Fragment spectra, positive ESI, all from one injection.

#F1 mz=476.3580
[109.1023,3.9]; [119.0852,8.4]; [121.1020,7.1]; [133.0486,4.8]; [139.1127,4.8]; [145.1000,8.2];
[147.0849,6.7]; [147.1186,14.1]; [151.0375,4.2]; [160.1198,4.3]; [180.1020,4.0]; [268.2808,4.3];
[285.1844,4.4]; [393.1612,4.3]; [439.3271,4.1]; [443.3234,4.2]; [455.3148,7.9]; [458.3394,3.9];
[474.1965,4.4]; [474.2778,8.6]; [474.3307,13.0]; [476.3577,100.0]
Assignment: Fragments with one fitting formula: 139.1127 C9H15O+, 121.1020 C9H13+, 119.0852 C9H11+, 109.1023 C8H13+. No formula scored well. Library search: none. RT = 4.1 min

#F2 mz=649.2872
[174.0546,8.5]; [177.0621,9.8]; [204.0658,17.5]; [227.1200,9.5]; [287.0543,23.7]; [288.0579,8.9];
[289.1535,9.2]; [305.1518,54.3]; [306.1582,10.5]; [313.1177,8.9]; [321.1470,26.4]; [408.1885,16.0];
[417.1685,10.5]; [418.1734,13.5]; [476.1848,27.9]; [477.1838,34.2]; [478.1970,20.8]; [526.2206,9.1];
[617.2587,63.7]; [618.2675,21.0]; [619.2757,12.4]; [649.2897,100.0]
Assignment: Precursor loses CH2O to 619.2757. No formula scored well. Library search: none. RT = 3.9 min

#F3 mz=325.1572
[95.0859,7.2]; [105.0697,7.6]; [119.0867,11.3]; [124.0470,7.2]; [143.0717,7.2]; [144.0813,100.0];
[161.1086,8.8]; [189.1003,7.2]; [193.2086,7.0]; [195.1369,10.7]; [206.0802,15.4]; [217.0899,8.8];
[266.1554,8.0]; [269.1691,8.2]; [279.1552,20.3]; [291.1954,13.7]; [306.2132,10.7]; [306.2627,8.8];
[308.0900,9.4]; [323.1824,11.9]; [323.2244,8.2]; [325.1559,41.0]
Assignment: Fragments with one fitting formula: 144.0813 C10H10N+, 119.0867 C9H11+, 105.0697 C8H9+, 95.0859 C7H11+. No formula scored well. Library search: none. RT = 4.0 min

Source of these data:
Species: Mus musculus
Mass spectrometer: maXis
Preparation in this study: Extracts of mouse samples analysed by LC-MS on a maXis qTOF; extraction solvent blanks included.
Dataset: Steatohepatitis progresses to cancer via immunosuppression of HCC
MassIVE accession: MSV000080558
